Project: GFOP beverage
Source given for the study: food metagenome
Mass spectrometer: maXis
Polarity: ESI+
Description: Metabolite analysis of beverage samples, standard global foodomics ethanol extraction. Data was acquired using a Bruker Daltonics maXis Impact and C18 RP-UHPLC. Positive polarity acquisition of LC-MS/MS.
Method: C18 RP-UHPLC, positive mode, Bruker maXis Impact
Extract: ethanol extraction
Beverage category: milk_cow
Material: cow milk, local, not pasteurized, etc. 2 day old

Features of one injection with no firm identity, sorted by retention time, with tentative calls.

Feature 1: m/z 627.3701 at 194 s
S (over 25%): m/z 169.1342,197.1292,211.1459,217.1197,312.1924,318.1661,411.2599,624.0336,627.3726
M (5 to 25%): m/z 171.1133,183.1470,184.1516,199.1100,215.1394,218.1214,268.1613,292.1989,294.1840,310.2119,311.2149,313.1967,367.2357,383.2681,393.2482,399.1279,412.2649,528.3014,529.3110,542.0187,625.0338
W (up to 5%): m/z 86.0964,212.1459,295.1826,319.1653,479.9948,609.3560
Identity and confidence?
The ion is C29H51N6O9+. Class: Polypeptides. Confidence 0.99.
Peaks:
  m/z 627.3726 C29H51N6O9+ (precursor)
  m/z 529.3110 C26H45N2O9+ (C3H6N4 lost)
  m/z 528.3014 C24H42N5O8+ (C5H9NO lost)
  m/z 319.1653 C17H23N2O4+
  m/z 318.1661 C13H24N3O6+
  m/z 312.1924 C15H26N3O4+
  m/z 292.1989 C11H26N5O4+
  m/z 268.1613 C8H22N5O5+
  m/z 215.1394 C10H19N2O3+
  m/z 197.1292 C10H17N2O2+
  m/z 171.1133 C8H15N2O2+
  m/z 169.1342 C9H17N2O+
  m/z 86.0964 C5H12N+

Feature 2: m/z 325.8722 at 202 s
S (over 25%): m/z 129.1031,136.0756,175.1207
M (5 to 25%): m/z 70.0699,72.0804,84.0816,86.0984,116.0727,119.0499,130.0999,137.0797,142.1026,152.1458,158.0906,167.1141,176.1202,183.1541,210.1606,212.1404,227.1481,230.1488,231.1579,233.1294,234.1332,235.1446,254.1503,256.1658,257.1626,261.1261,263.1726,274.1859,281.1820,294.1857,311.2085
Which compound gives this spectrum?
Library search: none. No formula scored well. By mass alone: 84.0816 C5H10N+, 72.0804 C4H10N+.

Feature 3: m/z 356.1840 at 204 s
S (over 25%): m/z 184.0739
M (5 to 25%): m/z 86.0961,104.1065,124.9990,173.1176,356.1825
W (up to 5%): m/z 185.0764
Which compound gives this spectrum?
Likely the lipid LPC 6:0 (C14H30NO7P, [M+H]+). Confidence 0.75.
Peaks:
  m/z 356.1825 C14H31NO7P+ (precursor)
  m/z 184.0739 C5H15NO4P+ (C9H16O3 lost)
  m/z 173.1176 C9H17O3+ (C5H14NO4P lost)
  m/z 104.1065 C5H14NO+
  m/z 86.0961 C5H12N+

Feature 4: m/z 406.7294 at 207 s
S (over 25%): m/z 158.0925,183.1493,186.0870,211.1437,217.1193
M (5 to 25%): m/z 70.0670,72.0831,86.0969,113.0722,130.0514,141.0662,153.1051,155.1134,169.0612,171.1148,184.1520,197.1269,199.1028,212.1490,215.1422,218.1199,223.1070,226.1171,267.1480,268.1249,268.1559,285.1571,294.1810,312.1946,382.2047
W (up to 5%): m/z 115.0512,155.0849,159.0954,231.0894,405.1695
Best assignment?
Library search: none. No formula scored well. By mass alone: 169.0612 C7H9N2O3+, 158.0925 C6H12N3O2+, 141.0662 C6H9N2O2+, 86.0969 C5H12N+.

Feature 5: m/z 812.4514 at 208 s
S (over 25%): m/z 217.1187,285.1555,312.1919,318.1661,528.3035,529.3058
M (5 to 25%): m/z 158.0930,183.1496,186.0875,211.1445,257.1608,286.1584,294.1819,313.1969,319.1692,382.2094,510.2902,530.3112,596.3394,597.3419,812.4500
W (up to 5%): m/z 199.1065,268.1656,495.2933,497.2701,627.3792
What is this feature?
Ion C36H62N9O12+, likely [M+H]+ of C36H61N9O12; structure open. Confidence 0.80.
Peaks:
  m/z 812.4500 C36H62N9O12+ (precursor)
  m/z 318.1661 C13H24N3O6+
  m/z 312.1919 C15H26N3O4+
  m/z 294.1819 C15H24N3O3+
  m/z 257.1608 C11H21N4O3+
  m/z 217.1187 C9H17N2O4+
  m/z 211.1445 C11H19N2O2+
  m/z 186.0875 C7H12N3O3+
  m/z 183.1496 C10H19N2O+
  m/z 158.0930 C6H12N3O2+

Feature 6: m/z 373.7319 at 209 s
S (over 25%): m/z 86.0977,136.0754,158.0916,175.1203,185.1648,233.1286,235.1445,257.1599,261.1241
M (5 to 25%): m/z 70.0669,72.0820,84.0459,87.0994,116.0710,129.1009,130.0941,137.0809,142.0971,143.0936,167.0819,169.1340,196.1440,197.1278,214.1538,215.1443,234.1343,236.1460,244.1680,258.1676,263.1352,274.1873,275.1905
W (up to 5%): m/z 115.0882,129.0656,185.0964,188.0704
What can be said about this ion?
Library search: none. No formula scored well. By mass alone: 169.1340 C9H17N2O+, 167.0819 C8H11N2O2+, 142.0971 C6H12N3O+, 116.0710 C5H10NO2+.

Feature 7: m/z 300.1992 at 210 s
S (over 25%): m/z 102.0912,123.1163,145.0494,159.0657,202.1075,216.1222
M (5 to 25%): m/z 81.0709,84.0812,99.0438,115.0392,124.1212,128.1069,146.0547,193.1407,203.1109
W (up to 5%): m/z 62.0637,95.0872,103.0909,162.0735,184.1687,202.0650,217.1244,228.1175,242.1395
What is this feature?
Reads as magnesium adduct ion (MgC12H31NO4Na+). Confidence 0.56.

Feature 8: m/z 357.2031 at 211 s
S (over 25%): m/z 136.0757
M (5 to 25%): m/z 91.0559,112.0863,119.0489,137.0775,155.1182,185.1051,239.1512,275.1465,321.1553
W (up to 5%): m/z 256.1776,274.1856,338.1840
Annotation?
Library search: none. No formula scored well. By mass alone: 155.1182 C8H15N2O+, 112.0863 C5H10N3+.

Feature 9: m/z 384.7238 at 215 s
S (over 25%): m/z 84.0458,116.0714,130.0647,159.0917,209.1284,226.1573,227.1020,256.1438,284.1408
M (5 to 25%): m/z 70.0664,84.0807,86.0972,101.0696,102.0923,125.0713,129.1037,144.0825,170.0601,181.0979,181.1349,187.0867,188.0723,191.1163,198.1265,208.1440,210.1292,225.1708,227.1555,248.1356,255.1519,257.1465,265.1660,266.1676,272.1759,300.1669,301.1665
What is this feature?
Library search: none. No formula scored well. By mass alone: 159.0917 C10H11N2+, 130.0647 C9H8N+, 125.0713 C6H9N2O+, 116.0714 C5H10NO2+, 102.0923 C5H12NO+, 86.0972 C5H12N+, 84.0807 C5H10N+. Often a marker: 159.0917 (tryptophan immonium), 130.0647 (indole methylene), 86.0972 (leucine or isoleucine immonium); isomers are possible.

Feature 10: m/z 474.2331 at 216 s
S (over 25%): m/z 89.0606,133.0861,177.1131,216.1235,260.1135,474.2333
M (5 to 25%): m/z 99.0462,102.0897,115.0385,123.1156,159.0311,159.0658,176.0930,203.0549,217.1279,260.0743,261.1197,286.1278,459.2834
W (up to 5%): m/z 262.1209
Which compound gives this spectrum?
Tentative composition C22H36NO10+. Confidence 0.70.
Peaks:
  m/z 474.2333 C22H36NO10+ (precursor)
  m/z 286.1278 C13H20NO6+ (C9H16O4 lost)
  m/z 260.1135 C11H18NO6+
  m/z 216.1235 C10H18NO4+
  m/z 203.0549 C8H11O6+
  m/z 177.1131 C8H17O4+
  m/z 176.0930 C7H14NO4+
  m/z 159.0658 C7H11O4+
  m/z 133.0861 C6H13O3+
  m/z 115.0385 C5H7O3+
  m/z 89.0606 C4H9O2+

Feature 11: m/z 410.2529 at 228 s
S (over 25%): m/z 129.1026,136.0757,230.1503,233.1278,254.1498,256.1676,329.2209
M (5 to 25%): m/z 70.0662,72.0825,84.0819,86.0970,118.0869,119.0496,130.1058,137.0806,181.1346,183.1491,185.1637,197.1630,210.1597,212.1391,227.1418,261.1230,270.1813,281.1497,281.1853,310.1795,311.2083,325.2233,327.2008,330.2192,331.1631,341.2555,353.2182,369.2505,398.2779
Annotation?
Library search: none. No formula scored well. By mass alone: 129.1026 C6H13N2O+, 118.0869 C5H12NO2+, 86.0970 C5H12N+.

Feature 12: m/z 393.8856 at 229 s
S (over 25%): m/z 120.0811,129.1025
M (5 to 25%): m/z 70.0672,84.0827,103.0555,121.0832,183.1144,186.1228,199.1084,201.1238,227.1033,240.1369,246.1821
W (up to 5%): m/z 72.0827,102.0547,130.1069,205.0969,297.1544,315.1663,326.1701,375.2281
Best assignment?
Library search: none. No formula scored well. By mass alone: 129.1025 C6H13N2O+, 120.0811 C8H10N+. Often a marker: 120.0811 (phenylalanine immonium); isomers are possible.

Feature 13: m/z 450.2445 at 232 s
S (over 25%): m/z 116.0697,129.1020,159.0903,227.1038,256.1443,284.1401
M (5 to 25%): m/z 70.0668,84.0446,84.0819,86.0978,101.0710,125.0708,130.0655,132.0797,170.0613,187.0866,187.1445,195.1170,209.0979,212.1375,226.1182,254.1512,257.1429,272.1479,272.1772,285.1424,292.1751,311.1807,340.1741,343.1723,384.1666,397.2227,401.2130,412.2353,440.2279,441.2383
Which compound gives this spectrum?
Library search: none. No formula scored well. By mass alone: 130.0655 C9H8N+, 101.0710 C4H9N2O+, 84.0446 C4H6NO+.

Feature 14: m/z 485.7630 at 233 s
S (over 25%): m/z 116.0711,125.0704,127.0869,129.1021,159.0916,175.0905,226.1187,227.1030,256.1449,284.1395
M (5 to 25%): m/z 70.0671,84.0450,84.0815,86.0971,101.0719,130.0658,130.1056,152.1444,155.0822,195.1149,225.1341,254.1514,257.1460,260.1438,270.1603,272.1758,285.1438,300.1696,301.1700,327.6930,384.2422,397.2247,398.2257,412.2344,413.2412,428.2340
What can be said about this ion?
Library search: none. No formula scored well. By mass alone: 159.0916 C10H11N2+, 152.1444 C10H18N+, 130.0658 C9H8N+, 127.0869 C6H11N2O+, 116.0711 C5H10NO2+, 86.0971 C5H12N+, 84.0815 C5H10N+, 84.0450 C4H6NO+. Often a marker: 159.0916 (tryptophan immonium), 130.0658 (indole methylene), 86.0971 (leucine or isoleucine immonium); isomers are possible.

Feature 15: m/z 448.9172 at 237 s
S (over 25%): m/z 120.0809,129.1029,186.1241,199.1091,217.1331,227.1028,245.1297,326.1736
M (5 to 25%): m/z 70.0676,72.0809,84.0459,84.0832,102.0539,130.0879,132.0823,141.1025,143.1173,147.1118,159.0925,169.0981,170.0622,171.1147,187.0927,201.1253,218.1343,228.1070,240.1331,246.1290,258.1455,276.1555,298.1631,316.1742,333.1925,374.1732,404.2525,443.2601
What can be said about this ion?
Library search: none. No formula scored well. By mass alone: 159.0925 C10H11N2+, 141.1025 C7H13N2O+, 129.1029 C6H13N2O+, 120.0809 C8H10N+, 72.0809 C4H10N+. Often a marker: 159.0925 (tryptophan immonium), 120.0809 (phenylalanine immonium); isomers are possible.
